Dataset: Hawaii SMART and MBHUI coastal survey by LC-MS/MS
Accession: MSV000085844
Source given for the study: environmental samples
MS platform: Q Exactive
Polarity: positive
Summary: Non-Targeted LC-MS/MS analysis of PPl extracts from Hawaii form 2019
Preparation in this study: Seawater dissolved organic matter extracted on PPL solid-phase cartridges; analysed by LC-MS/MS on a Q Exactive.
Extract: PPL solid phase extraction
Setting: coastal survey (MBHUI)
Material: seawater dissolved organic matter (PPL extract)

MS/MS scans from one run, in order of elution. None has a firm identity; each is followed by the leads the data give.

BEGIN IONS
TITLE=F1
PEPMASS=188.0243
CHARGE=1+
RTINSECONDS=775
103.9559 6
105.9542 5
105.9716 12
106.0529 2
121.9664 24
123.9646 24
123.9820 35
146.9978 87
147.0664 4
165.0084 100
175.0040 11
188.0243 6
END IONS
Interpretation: Likely iron adduct ion: FeC5H12N2O2+. Confidence 0.81.

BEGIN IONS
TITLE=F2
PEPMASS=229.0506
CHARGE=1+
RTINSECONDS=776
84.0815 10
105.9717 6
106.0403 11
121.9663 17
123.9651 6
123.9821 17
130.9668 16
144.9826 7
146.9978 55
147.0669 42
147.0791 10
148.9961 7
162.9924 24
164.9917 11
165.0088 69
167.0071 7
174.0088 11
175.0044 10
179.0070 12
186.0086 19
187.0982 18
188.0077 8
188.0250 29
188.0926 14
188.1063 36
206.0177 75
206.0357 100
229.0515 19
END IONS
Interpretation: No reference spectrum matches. No confident formula. Low-mass fragments fit 147.0669 C7H7N4+, 106.0403 C5H4N3+, 84.0815 C5H10N+.

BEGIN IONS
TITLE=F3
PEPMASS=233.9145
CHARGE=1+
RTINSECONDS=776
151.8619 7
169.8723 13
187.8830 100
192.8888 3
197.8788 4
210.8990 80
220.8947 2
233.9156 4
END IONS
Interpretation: Reads as inorganic or metal-containing ion. Confidence 0.80.

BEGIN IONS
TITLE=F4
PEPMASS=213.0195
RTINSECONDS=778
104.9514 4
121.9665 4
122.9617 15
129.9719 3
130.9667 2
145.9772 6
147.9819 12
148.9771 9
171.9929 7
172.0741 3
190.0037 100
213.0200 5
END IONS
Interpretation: Likely iron adduct ion: FeC6H11N3O2+. Confidence 0.89.

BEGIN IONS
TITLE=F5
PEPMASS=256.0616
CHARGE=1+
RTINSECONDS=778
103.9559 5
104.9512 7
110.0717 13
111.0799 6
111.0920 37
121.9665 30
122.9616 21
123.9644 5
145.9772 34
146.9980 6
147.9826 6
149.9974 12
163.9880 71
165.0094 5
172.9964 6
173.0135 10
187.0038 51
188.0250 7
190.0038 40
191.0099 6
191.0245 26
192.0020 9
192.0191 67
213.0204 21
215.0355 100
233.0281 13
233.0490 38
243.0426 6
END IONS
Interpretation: Likely iron adduct ion: FeC8H16N4O2+. Confidence 0.85.

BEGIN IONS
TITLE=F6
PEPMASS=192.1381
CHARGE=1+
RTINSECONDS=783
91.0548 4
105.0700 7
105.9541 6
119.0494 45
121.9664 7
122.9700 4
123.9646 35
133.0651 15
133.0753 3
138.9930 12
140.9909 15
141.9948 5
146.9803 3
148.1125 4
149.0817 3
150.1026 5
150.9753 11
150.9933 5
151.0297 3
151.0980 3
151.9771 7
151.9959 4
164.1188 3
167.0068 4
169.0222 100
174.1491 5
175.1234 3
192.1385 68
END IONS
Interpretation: Ion formula probably C12H18NO+.

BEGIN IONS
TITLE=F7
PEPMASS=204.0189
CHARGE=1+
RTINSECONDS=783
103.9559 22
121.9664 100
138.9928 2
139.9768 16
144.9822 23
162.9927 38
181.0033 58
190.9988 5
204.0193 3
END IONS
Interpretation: Reads as metal adduct ion. Confidence 0.71.

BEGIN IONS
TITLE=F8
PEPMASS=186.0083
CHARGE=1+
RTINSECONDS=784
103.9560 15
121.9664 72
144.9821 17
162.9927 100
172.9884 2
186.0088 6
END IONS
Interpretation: Reads as inorganic or metal-containing ion. Confidence 0.80.

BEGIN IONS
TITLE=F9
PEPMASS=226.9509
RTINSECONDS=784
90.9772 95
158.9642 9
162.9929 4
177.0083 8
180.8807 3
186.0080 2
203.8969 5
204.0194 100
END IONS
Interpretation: Likely salt cluster ion: C3H3O6Na4+. Confidence 0.96.

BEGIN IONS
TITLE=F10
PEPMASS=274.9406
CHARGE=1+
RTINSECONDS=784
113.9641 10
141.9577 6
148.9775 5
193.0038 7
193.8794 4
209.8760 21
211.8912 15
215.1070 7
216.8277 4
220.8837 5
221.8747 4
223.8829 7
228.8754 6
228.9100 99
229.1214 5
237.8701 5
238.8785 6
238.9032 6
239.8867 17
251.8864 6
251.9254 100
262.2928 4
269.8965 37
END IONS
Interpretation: Reads as inorganic or metal-containing ion. Confidence 0.80.

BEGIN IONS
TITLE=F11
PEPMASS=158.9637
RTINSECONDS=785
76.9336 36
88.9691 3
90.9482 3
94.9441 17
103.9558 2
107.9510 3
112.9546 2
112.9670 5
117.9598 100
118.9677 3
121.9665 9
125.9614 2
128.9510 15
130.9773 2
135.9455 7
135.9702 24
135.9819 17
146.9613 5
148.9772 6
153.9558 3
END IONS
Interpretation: Reads as inorganic or metal-containing ion. Confidence 0.80.

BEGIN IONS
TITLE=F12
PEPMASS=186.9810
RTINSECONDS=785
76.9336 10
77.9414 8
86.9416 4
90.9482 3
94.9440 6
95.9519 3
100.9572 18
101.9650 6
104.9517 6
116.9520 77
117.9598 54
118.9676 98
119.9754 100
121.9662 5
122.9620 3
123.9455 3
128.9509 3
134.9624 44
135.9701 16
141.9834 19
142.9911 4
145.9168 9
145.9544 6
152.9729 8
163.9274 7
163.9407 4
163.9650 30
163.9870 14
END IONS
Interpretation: Reads as inorganic or metal-containing ion. Confidence 0.80.

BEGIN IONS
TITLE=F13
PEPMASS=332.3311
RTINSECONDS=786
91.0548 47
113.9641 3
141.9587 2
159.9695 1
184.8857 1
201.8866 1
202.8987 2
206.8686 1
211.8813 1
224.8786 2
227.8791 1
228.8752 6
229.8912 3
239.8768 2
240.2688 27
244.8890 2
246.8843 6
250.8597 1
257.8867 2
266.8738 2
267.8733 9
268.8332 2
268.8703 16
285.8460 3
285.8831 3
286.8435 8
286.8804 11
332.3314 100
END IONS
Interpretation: [M]+ of C23H42N; a weak lead is Benzyl-dimethyl-tetradecylammonium, CCCCCCCCCCCCCC[N+](C)(C)Cc1ccccc1 or something close to it. Likely class: Benzene and substituted derivatives. A better scan would help confirm this. Confidence 0.57.
Chance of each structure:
0.57 Benzyl-dimethyl-tetradecylammonium, CCCCCCCCCCCCCC[N+](C)(C)Cc1ccccc1 as [M]+
0.03 Piptamine(antibiotic), CCCCCCCCCCCCCCCN(C)Cc1ccccc1 as [M+H]+
0.40 none of these
Assigned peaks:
91.0548 C7H7+
240.2688 C16H34N+ (C7H8 lost)
332.3314 C23H42N+ precursor

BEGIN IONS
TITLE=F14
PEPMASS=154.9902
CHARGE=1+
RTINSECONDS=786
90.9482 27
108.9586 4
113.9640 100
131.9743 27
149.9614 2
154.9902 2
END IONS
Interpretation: Reads as inorganic or metal-containing ion. Confidence 0.80.

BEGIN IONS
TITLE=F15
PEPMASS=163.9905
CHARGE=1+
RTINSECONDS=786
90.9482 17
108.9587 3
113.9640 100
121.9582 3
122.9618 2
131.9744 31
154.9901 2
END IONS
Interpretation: Reads as inorganic or metal-containing ion. Confidence 0.80.

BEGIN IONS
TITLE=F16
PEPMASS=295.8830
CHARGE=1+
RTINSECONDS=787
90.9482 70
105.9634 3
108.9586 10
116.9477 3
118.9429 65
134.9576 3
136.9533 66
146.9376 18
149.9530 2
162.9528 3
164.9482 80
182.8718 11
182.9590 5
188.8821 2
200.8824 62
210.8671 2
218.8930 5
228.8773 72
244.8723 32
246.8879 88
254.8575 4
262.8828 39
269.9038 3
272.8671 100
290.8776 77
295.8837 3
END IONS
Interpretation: Reads as inorganic or metal-containing ion. Confidence 0.80.

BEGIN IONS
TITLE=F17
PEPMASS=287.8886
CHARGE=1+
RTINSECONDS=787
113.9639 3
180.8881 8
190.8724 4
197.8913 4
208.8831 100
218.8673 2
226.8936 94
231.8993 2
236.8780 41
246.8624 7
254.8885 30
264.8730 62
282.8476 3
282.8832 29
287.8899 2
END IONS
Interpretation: Reads as inorganic or metal-containing ion. Confidence 0.80.

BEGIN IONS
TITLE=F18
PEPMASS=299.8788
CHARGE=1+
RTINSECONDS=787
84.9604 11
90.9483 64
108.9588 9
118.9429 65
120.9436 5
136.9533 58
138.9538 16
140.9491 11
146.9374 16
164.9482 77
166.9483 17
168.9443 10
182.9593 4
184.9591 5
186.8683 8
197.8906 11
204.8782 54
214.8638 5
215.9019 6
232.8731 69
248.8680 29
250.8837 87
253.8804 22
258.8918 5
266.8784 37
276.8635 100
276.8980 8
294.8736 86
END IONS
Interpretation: Reads as inorganic or metal-containing ion. Confidence 0.80.

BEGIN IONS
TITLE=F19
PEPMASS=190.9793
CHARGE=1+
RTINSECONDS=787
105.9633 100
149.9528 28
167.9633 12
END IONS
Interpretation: Reads as inorganic or metal-containing ion. Confidence 0.80.
